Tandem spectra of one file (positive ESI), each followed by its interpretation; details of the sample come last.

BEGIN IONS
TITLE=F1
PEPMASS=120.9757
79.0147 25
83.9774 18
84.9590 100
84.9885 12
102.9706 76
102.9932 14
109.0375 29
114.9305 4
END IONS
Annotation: Reads as inorganic or metal-containing ion. This scan alone may not settle the call. tR 1.0 min.

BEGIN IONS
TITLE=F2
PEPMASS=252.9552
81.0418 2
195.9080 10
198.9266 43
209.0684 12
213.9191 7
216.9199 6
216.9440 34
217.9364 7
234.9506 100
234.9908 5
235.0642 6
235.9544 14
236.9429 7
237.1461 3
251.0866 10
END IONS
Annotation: Reads as inorganic or metal-containing ion. tR 0.9 min.

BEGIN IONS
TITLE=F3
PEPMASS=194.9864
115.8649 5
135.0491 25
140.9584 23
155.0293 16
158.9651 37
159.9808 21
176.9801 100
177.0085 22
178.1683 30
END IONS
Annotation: Reads as inorganic or metal-containing ion. This scan alone may not settle the call. tR 1.0 min.

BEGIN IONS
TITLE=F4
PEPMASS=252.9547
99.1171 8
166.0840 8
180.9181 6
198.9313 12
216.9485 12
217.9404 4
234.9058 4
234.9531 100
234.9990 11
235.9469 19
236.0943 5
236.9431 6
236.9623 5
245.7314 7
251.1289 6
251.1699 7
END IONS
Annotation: Reads as inorganic or metal-containing ion. tR 1.2 min.

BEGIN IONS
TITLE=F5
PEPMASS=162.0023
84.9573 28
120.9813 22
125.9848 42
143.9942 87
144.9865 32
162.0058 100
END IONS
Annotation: Reads as inorganic or metal-containing ion. tR 1.1 min.

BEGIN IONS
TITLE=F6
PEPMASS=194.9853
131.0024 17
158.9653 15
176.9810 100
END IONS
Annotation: Reads as inorganic or metal-containing ion. tR 1.0 min.

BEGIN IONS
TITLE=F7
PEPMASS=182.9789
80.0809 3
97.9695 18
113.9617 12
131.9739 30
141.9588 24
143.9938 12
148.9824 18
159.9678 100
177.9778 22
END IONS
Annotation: Reads as inorganic or metal-containing ion. tR 1.1 min.

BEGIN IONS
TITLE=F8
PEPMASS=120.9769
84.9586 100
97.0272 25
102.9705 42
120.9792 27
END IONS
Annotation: Reads as inorganic or metal-containing ion. tR 1.1 min.

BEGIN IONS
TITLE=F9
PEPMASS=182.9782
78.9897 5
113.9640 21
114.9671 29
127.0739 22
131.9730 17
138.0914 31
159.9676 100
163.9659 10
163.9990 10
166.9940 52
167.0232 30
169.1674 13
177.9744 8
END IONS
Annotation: Reads as inorganic or metal-containing ion. This scan alone may not settle the call. tR 1.2 min.

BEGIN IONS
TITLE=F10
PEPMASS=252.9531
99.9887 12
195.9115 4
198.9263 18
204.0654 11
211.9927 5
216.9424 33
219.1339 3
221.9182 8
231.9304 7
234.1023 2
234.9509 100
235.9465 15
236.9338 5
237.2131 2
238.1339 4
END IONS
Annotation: Reads as inorganic or metal-containing ion. tR 0.8 min.

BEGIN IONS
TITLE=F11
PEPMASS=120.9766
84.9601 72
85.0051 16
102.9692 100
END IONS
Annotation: Reads as inorganic or metal-containing ion. This scan alone may not settle the call. tR 1.0 min.

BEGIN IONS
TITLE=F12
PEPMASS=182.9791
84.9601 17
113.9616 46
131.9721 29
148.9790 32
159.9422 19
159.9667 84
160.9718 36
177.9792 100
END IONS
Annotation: Reads as inorganic or metal-containing ion. This scan alone may not settle the call. tR 1.2 min.

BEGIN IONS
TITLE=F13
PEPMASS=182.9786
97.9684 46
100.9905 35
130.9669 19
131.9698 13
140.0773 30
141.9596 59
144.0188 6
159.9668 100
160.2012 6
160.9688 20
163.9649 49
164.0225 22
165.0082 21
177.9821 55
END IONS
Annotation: Reads as inorganic or metal-containing ion. This scan alone may not settle the call. tR 1.0 min.

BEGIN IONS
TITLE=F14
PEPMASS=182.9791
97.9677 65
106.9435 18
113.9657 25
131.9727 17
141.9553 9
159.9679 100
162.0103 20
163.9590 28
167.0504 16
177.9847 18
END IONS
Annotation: Reads as inorganic or metal-containing ion. tR 0.9 min.

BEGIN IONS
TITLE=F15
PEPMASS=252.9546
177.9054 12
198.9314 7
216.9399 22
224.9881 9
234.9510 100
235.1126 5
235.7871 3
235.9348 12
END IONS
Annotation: Reads as inorganic or metal-containing ion. tR 1.2 min.

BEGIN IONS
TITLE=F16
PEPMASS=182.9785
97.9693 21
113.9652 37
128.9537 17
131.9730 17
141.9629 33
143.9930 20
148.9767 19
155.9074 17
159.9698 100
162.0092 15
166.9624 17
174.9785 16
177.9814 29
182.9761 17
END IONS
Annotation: Reads as inorganic or metal-containing ion. tR 1.0 min.

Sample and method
Organism: Homo sapiens
MS platform: maXis
Sample: clinical group: healthy; material: facial skin swab; method: C18 reverse phase, ESI positive, maXis; extract: ethanol-water 1:1
Dataset: Shiseido skin samples
